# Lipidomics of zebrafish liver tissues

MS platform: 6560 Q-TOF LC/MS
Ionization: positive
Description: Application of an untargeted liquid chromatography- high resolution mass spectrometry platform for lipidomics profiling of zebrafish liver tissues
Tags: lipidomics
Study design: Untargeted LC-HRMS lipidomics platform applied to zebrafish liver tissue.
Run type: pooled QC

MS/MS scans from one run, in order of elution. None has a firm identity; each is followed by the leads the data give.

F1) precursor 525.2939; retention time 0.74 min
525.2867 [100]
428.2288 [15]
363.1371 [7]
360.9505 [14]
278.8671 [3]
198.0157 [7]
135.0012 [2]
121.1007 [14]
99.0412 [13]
Best ion formula, uncertain: C22H46NaO12+. Another ion of the same compound would help confirm this.

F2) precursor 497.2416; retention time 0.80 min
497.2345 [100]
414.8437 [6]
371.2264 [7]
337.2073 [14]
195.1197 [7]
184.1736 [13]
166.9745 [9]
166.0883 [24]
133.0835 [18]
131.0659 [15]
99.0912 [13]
Best ion formula, uncertain: C20H42KO11+. Another ion of the same compound would help confirm this.

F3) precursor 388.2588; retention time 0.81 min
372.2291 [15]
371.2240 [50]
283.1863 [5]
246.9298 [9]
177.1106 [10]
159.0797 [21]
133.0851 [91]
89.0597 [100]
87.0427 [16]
[M+NH4]+ of C16H34O9, probably Octaethylene glycol, OCCOCCOCCOCCOCCOCCOCCOCCO. Confidence 0.89.
Peaks:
89.0597 = C4H9O2+
133.0851 = C6H13O3+
159.0797 = C11H11O+
Ranked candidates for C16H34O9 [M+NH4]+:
Octaethylene glycol, OCCOCCOCCOCCOCCOCCOCCOCCO: 89%
other: 11%

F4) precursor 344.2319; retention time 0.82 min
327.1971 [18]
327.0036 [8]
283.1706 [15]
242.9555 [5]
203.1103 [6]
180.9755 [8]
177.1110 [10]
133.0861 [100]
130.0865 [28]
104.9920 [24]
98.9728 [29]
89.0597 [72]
Best ion formula, uncertain: C14H34NO8+. The call may need more than this one scan. Confidence 0.59.
Peaks:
89.0597 = C4H9O2+
133.0861 = C6H13O3+
177.1110 = C8H17O4+

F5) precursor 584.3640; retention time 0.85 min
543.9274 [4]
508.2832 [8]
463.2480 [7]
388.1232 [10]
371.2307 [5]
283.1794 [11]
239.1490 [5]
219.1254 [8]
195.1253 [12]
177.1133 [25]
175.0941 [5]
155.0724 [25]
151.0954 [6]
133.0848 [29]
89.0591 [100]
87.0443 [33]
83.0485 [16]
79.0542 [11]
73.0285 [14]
By mass alone: 89.0591 C4H9O2+, 87.0443 C4H7O2+, 79.0542 C6H7+, 73.0285 C3H5O2+.

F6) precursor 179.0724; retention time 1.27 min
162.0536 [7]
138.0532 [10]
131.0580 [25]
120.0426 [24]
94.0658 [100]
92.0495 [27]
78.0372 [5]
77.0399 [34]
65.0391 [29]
By mass alone: 65.0391 C5H5+.

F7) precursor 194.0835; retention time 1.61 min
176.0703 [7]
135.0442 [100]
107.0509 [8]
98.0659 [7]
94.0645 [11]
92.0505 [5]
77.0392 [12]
Ion C10H12NO3+, likely [M+H]+ of C10H11NO3; structure open. Confidence 0.83.
Peaks:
77.0392 = C6H5+
94.0645 = C6H8N+
135.0442 = C8H7O2+
176.0703 = C10H10NO2+
Ranked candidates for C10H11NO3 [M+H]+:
4-(acetamidomethyl)benzoic acid, CC(=O)NCc1ccc(C(=O)O)cc1: 15%
other: 85%

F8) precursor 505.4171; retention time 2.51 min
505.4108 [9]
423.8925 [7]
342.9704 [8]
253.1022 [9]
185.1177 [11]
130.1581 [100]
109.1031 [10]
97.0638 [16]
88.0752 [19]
By mass alone: 130.1581 C8H20N+, 88.0752 C4H10NO+. Formula candidates: C34H53N2O+ (64% of fragment height).

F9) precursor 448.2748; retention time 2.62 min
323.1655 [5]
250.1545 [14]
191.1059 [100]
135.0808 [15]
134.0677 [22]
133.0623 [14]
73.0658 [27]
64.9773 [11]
By mass alone: 135.0808 C9H11O+, 73.0658 C4H9O+.

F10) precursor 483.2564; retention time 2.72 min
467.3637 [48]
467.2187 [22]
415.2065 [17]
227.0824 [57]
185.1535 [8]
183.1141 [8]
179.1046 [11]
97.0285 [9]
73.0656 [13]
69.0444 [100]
By mass alone: 73.0656 C4H9O+, 69.0444 C3H5N2+.

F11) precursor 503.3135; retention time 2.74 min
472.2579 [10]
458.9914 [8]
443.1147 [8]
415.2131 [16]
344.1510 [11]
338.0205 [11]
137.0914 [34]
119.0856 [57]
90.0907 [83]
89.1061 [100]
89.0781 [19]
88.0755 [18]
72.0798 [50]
By mass alone: 119.0856 C9H11+, 90.0907 C4H12NO+, 88.0755 C4H10NO+, 72.0798 C4H10N+.

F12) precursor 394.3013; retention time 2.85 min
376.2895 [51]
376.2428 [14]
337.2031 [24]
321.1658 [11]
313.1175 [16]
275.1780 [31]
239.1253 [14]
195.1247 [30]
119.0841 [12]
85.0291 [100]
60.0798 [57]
Best ion formula, uncertain: C23H40NO4+. This scan alone may not settle the call. Confidence 0.71.
Peaks:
60.0798 = C3H10N+
85.0291 = C4H5O2+
195.1247 = C11H17NO2+•

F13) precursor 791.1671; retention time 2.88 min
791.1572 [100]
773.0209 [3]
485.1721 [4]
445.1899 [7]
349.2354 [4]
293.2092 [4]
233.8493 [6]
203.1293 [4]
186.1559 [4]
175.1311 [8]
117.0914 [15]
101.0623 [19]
Best ion formula, uncertain: C40H32NaO16+. Another ion of the same compound would help confirm this.

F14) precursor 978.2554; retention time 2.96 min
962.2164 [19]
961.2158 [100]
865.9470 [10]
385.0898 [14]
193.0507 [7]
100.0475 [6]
[M+NH4]+ of C50H40O20, probably O=C1OCCOC(=O)c2ccc(cc2)C(=O)OCCOC(=O)c2ccc(cc2)C(=O)OCCOC(=O)c2ccc(cc2)C(=O)OCCOC(=O)c2ccc(cc2)C(=O)OCCOC(=O)c2ccc1cc2. Confidence 0.79.
Peaks:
385.0898 = C20H17O8+
961.2158 = C50H41O20+
Ranked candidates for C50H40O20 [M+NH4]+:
O=C1OCCOC(=O)c2ccc(cc2)C(=O)OCCOC(=O)c2ccc(cc2)C(=O)OCCOC(=O)c2ccc(cc2)C(=O)OCCOC(=O)c2ccc(cc2)C(=O)OCCOC(=O)c2ccc1cc2: 79%
other: 21%

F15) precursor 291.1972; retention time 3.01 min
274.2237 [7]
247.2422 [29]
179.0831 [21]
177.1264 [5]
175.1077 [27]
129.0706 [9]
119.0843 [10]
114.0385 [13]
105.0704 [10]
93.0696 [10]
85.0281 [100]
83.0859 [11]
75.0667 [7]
Ion C18H27O3+, likely [M+H]+ of C18H26O3; structure open. Confidence 0.72.
Peaks:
83.0859 = C6H11+
85.0281 = C4H5O2+
93.0696 = C7H9+
105.0704 = C8H9+
129.0706 = C10H9+
177.1264 = C12H17O+
Ranked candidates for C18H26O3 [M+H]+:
ethyl (E)-4-[2,5-di(propan-2-yl)phenoxy]but-2-enoate, CCOC(=O)C=CCOc1cc(C(C)C)ccc1C(C)C: 35%
ethyl (E)-4-[2,6-di(propan-2-yl)phenoxy]but-2-enoate, CCOC(=O)C=CCOc1c(C(C)C)cccc1C(C)C: 8%
3-(1,3-dioxan-2-yl)-1-(4-pentylphenyl)propan-1-one, CCCCCc1ccc(C(=O)CCC2OCCCO2)cc1: 5%
other: 52%

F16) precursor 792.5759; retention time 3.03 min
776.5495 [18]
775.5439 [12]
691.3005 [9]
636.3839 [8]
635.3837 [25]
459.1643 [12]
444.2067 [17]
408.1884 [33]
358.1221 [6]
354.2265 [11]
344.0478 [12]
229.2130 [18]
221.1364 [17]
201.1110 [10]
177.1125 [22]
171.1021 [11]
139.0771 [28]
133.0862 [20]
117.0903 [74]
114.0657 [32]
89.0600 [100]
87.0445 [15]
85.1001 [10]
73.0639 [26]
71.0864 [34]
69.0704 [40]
Best ion formula, uncertain: C38H82NO15+. Confidence 0.75.
Peaks:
69.0704 = C5H9+
71.0864 = C5H11+
73.0639 = C4H9O+
85.1001 = C6H13+
87.0445 = C4H7O2+
89.0600 = C4H9O2+
117.0903 = C6H13O2+
133.0862 = C6H13O3+
171.1021 = C9H15O3+
177.1125 = C8H17O4+
201.1110 = C10H17O4+
354.2265 = C19H32NO5+
408.1884 = C17H30NO10+
635.3837 = C28H59O15+
775.5439 = C38H79O15+
